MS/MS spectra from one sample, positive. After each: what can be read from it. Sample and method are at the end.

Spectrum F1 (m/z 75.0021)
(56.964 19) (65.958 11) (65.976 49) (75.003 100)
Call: Ion formula probably CH3N2S+. This ion alone may not settle the call. tR 320 s.

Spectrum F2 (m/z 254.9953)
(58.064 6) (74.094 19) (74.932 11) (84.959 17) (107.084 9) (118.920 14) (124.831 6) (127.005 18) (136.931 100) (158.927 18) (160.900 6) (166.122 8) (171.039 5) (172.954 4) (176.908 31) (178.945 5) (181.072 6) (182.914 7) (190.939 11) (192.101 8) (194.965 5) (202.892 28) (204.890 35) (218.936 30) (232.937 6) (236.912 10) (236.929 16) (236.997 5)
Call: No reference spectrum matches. No confident formula. Precursor loses C6H12O6 to 74.932. tR 321 s.

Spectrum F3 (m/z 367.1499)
(103.036 14) (116.032 11) (120.066 11) [C4H10NO3+] (122.070 14) (130.066 17) [C9H8N+] (131.034 13) [C5H7O4+] (132.081 16) [C9H10N+] (144.080 12) [C10H10N+] (146.060 25) [C9H8NO+] (172.061 13) [C7H10NO4+] (181.082 10) [C5H13N2O5+] (188.071 100) [C11H10NO2+] (210.093 28) [C14H12NO+] (218.068 15) (228.101 10) [C14H14NO2+] (229.098 69) [C13H13N2O2+] (230.080 23) (248.073 11) [C16H10NO2+] (248.971 14) (258.112 34) [C15H16NO3+] (290.310 14) (296.094 10) [C17H14NO4+] (298.819 9) (302.849 17) (305.046 19) (331.131 18) [C17H19N2O5+] (332.115 48) [C17H18NO6+] (349.138 21) [C17H21N2O6+]
Call: C17H23N2O7+; most likely C17H22N2O7 as [M+H]+. No structure assigned. tR 324 s.
Possible structures for C17H22N2O7 [M+H]+ (probability): 0.21 1-beta-D-Glucopyranosyl-L-tryptophan, NC(Cc1cn(C2OC(CO)C(O)C(O)C2O)c2ccccc12)C(=O)O; 0.79 other

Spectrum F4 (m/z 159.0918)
(68.982 3) (69.000 5) (95.082 5) (102.950 5) (105.073 2) (112.965 4) (117.058 14) (130.066 29) [C9H8N+] (132.082 100) [C9H10N+] (132.907 6) (136.930 4) (140.962 3) (140.983 5) (142.065 23) [C10H8N+] (143.072 3) (159.091 63) [precursor]
Call: C10H11N2+; most likely C10H10N2 as [M+H]+. No structure assigned. tR 331 s.
Possible structures for C10H10N2 [M+H]+ (probability): 0.14 1,2,3,4-tetrahydropyrrolo[2,3-b]indole, c1ccc2c3c([nH]c2c1)NCC3; 0.86 other

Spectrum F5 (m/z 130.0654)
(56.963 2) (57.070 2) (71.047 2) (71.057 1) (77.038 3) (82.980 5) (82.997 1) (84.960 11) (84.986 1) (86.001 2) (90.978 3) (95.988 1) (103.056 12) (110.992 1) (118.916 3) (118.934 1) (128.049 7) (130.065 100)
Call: Composition C9H8N+; not identified further. tR 333 s.

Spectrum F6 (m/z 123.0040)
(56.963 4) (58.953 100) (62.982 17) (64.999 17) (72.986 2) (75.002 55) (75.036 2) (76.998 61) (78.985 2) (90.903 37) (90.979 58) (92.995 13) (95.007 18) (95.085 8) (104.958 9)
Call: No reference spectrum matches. No confident formula. Precursor loses CH2O2 to 76.998, C2H4O2 to 62.982. tR 334 s.

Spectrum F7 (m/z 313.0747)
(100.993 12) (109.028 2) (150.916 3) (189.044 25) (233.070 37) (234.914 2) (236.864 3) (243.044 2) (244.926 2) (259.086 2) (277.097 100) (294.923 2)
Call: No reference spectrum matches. Tentative formulas, best first: C17H14ClN2O2+ (55% of fragment height). Precursor loses HCl to 277.097. tR 335 s.

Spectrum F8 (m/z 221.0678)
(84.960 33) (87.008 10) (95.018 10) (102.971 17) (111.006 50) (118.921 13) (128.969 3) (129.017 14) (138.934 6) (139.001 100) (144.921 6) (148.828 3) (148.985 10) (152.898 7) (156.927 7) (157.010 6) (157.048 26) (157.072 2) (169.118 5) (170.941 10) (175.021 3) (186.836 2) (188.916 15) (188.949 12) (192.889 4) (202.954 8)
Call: Ion formula probably C8H13O7+. Some main peaks are unassigned, so the spectrum may be mixed. tR 339 s.

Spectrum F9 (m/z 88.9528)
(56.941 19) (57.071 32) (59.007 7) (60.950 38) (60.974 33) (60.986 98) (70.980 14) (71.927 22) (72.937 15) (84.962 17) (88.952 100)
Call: Reads as inorganic or metal-containing ion. tR 340 s.

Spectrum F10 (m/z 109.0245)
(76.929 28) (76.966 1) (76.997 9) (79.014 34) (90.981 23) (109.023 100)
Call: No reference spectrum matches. No confident formula. Precursor loses CH2O to 79.014, CH4O to 76.997. tR 344 s.

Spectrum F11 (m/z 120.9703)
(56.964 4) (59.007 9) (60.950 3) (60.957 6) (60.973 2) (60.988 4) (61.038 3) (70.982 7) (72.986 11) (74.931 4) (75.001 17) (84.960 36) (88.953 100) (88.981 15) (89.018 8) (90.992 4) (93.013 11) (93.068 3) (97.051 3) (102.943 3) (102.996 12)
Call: Reads as inorganic or metal-containing ion. tR 361 s.

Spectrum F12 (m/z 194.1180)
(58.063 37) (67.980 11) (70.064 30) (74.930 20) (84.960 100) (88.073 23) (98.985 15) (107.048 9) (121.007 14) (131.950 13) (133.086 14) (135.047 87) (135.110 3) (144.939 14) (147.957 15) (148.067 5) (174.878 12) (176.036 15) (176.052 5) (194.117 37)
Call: Ion formula probably C11H16NO2+. Some main peaks are unassigned, so the spectrum may be mixed. tR 363 s.

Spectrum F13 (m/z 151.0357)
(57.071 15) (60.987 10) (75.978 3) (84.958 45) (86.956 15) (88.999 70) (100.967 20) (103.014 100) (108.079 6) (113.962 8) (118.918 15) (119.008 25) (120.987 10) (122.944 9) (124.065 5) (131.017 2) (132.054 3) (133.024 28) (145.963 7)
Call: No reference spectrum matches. No confident formula. Precursor loses H2O to 133.024, CH4O to 119.008. tR 368 s.

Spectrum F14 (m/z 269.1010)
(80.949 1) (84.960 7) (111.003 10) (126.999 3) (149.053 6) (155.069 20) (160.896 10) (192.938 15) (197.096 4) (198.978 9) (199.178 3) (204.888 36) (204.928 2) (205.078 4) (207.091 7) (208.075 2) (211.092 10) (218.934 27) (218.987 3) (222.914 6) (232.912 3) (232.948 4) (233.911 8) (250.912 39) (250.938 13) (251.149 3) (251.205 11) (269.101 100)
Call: Ion formula probably C11H18NaO6+. A better scan would help confirm this. Some main peaks are unassigned, so the spectrum may be mixed. tR 369 s.

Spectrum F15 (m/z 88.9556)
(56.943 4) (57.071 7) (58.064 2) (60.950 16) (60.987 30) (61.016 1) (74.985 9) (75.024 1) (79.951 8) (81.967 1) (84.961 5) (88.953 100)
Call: Reads as inorganic or metal-containing ion. tR 377 s.

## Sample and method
Organism or sample type: Mus musculus
Acquired on: 6545 Q-TOF LC/MS
Latitude and longitude as deposited: 40.00 N, 83.02 W
Extract: chloroform-methanol-water (1:3:1)
Treatment: LPS, no vesicle treatment
Health: ARDS (acute respiratory distress syndrome)
Material: bronchoalveolar lavage fluid
Study: Untargeted metabolomics of mice BALF (treatment of ARDS with EVs)
